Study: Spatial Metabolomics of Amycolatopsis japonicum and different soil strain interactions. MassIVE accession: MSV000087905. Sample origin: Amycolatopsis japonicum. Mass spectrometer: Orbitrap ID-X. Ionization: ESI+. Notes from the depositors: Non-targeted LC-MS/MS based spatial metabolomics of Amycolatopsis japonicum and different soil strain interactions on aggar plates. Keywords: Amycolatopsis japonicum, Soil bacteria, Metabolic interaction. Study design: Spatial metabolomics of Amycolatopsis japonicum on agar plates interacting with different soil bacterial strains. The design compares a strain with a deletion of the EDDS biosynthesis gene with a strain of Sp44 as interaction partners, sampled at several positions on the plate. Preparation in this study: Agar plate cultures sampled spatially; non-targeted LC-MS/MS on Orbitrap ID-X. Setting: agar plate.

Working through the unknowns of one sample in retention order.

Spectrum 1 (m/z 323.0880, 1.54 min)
133.032(0.05)
166.050(0.13) (C8H8NO3+)
174.212(0.05)
194.045(1.00) (C9H8NO4+)
316.024(0.05)
323.087(0.11) (C14H15N2O7+ precursor)
Result: Ion formula probably C14H15N2O7+. (p = 0.71)

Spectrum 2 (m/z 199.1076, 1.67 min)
55.018(0.08) (C3H3O+)
55.054(0.11) (C4H7+)
57.070(0.03)
61.029(0.12) (C2H5O2+)
67.054(0.04) (C5H7+)
68.050(0.03)
70.065(0.20) (C4H8N+)
72.045(0.09) (C3H6NO+)
72.081(0.13) (C4H10N+)
74.097(0.68) (C4H12N+)
80.050(0.10) (C5H6N+)
81.070(0.04)
83.061(0.04)
83.086(0.06) (C6H11+)
94.066(0.05) (C6H8N+)
98.060(0.04)
100.076(0.10) (C5H10NO+)
107.061(0.05) (C6H7N2+)
108.069(0.10) (C6H8N2+•)
109.077(0.41) (C6H9N2+)
111.056(0.03)
118.066(0.09)
121.077(1.00) (C7H9N2+)
125.072(0.33) (C6H9N2O+)
133.077(0.25)
135.093(0.80)
137.071(0.12) (C7H9N2O+)
145.077(0.15)
151.087(0.07) (C8H11N2O+)
153.102(0.04)
163.088(0.68)
180.866(0.03)
181.099(0.27)
199.109(0.12) (C9H15N2O3+ precursor)
Result: C9H15N2O3+; most likely C9H14N2O3 as [M+H]+. No structure assigned. Class: Diazines. A better scan would help confirm this. (p = 0.92).
Possible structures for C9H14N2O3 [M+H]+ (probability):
4-(6-methylpyrazin-2-yl)butane-1,2,3-triol, Cc1cncc(CC(O)C(O)CO)n1, p=15%
2-Methyl-3-(2',3',4'-trihydroxybutyl)pyrazine, Cc1nccnc1CC(O)C(O)CO, p=12%
none of these, p=73%

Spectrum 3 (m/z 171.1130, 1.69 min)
55.054(0.12) (C4H7+)
55.934(0.04)
56.049(0.03)
57.070(0.03)
68.049(0.04)
69.070(0.06) (C5H9+)
70.065(0.03)
70.942(0.03)
72.044(0.36) (C3H6NO+)
72.081(0.04)
78.997(0.03)
80.049(0.02)
83.085(0.04) (C6H11+)
84.081(1.00) (C5H10N+)
86.060(0.03)
86.096(0.07) (C5H12N+)
89.071(0.14) (C3H9N2O+)
97.008(0.03)
98.096(0.02)
100.076(0.02)
129.102(0.34) (C6H13N2O+)
Result: C8H15N2O2+; most likely C8H14N2O2 as [M+H]+. No structure assigned. (p = 0.82)

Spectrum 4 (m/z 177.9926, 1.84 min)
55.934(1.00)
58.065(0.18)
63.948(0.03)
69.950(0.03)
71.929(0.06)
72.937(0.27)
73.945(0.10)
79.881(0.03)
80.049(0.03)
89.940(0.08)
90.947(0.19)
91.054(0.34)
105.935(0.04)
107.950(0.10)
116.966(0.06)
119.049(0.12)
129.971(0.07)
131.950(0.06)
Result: Likely inorganic or metal-containing ion. (p = 0.80)

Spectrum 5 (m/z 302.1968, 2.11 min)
62.060(0.06) (C2H8NO+)
81.070(0.10) (C6H9+)
84.081(0.05) (C5H10N+)
102.091(1.00) (C5H12NO+)
123.117(0.26) (C9H15+)
128.107(0.02)
302.198(0.04) (C15H28NO5+ precursor)
Result: Tentatively CC1(C)CC(OC(=O)CCC(=O)O)CC(C)(C)N1CCO (C15H27NO5, [M+H]+). (p = 0.65).
Possible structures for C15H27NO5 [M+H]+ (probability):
CC1(C)CC(OC(=O)CCC(=O)O)CC(C)(C)N1CCO, p=65%
CC1(C)CC(O)CC(C)(C)N1CCOC(=O)CCC(=O)O, p=5%
CCON1C(C)(C)CC(OC(=O)CCC(=O)O)CC1(C)C, p=4%
CC(O)N1C(C)(C)CC(OC(=O)CCC(=O)O)CC1(C)C, p=3%
none of these, p=23%

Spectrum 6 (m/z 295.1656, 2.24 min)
64.954(0.05)
87.044(1.00) (C4H7O2+)
120.082(0.47) (C8H10N+)
137.108(0.08)
163.124(0.30)
191.119(0.15)
209.130(0.25)
295.168(0.11)
Result: Ion formula probably C15H23N2O4+. A better scan would help confirm this. (p = 0.81)

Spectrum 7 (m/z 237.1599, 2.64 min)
55.934(0.26)
58.928(0.03)
87.044(1.00) (C4H7O2+)
151.123(0.65) (C9H15N2+)
169.933(0.06)
237.161(0.08) (C13H21N2O2+ precursor)
Result: Ion formula probably C13H21N2O2+. (p = 0.68)

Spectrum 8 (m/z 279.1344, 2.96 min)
147.092(1.00) (C9H11N2+)
149.023(0.05) (C8H5O3+)
219.057(0.26)
Result: Likely alpha-ribazole, Cc1cc2ncn(C3OC(CO)C(O)C3O)c2cc1C (C14H18N2O4, [M+H]+). Class: Nucleoside and nucleotide analogues. (p = 0.79).
Possible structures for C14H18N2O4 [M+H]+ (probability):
alpha-ribazole, Cc1cc2ncn(C3OC(CO)C(O)C3O)c2cc1C, p=79%
none of these, p=21%

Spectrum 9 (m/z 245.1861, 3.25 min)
69.070(0.13) (C5H9+)
70.065(0.15) (C4H8N+)
86.096(1.00) (C5H12N+)
98.060(0.05) (C5H8NO+)
120.081(0.14) (C8H10N+)
154.074(0.02)
Result: Tentatively H-Leu-Ile-OH, CCC(C)C(NC(=O)C(N)CC(C)C)C(=O)O or a related isomer (C12H24N2O3, [M+H]+). Class: Carboxylic acids and derivatives. (p = 0.57)

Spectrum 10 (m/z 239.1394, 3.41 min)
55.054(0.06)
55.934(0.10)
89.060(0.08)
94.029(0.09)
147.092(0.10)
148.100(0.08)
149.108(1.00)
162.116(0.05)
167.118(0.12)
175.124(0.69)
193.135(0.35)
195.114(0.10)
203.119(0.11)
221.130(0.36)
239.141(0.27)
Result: Ion formula C12H19N2O3+; adduct and structure open. A better scan would help confirm this.

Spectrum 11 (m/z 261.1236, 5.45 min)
65.058(0.04)
68.050(0.19) (C4H6N+)
70.065(0.38) (C4H8N+)
86.060(0.39) (C4H8NO+)
98.061(0.16) (C5H8NO+)
107.050(0.21) (C7H7O+)
114.055(0.15) (C5H8NO2+)
120.082(1.00) (C8H10N+)
136.077(0.35)
147.044(0.04) (C9H7O2+)
149.024(0.06)
154.074(0.05)
155.083(0.04)
191.083(0.05)
261.126(0.11) (C14H17N2O3+ precursor)
Result: Tentatively cyclo(tyrosyl-prolyl), O=C1NC(Cc2ccc(O)cc2)C(=O)N2CCCC12 or a related isomer (C14H16N2O3, [M+H]+). This spectrum alone may not be enough to confirm it. (p = 0.57).
Possible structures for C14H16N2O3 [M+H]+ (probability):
cyclo(tyrosyl-prolyl), O=C1NC(Cc2ccc(O)cc2)C(=O)N2CCCC12, p=57%
O=C1NC2CCCN(C2=O)C1Cc1ccc(O)cc1, p=8%
none of these, p=35%

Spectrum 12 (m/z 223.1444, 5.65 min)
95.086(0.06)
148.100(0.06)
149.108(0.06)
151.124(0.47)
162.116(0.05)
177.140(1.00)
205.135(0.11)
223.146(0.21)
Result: Ion formula probably C12H19N2O2+. This spectrum alone may not be enough to confirm it.

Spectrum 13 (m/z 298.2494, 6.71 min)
57.044(0.28) (C2H5N2+)
67.054(0.16) (C5H7+)
69.069(0.13) (C5H9+)
70.065(0.18) (C4H8N+)
71.060(0.03) (C3H7N2+)
74.071(0.05)
81.069(0.25) (C6H9+)
83.085(0.07) (C6H11+)
84.080(0.06) (C5H10N+)
93.069(0.04) (C7H9+)
95.085(0.30) (C7H11+)
97.101(0.11) (C7H13+)
98.096(0.03) (C6H12N+)
105.069(0.03) (C8H9+)
107.086(0.04) (C8H11+)
109.101(0.22) (C8H13+)
111.080(0.05) (C7H11O+)
112.112(0.03) (C7H14N+)
123.116(0.11) (C9H15+)
133.102(0.04)
137.096(0.04) (C9H13O+)
151.111(0.03) (C10H15O+)
160.932(0.03)
168.212(0.02)
177.165(0.03)
189.165(0.05)
196.206(0.09) (C13H26N+)
207.175(0.03) (C14H23O+)
221.201(0.26) (C14H25N2+)
224.201(0.43) (C14H26NO+)
242.211(0.42) (C14H28NO2+)
249.196(0.07) (C15H25N2O+)
298.249(1.00) (C16H32N3O2+ precursor)
Result: C16H32N3O2+; most likely C16H31N3O2 as [M+H]+. No structure assigned. (p = 0.77)

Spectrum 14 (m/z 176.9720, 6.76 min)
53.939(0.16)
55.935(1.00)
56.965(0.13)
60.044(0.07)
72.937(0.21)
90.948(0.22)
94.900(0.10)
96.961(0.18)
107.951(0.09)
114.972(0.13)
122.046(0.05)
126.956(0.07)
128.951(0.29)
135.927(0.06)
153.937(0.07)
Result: Likely inorganic or metal-containing ion. (p = 0.80)

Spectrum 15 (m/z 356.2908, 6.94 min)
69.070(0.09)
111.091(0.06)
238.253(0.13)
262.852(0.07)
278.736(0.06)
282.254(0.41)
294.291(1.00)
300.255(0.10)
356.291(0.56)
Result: C19H38N3O3+; most likely C19H37N3O3 as [M+H]+. No structure assigned.

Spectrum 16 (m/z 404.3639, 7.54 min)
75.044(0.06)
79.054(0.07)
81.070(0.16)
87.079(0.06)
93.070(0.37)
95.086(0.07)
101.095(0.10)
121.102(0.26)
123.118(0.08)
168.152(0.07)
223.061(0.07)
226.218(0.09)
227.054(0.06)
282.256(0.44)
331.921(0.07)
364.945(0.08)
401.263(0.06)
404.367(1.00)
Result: Fragments with one fitting formula: 95.086 C7H11+, 93.070 C7H9+, 81.070 C6H9+, 79.054 C6H7+, 75.044 C3H7O2+. Formula: undetermined. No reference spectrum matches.
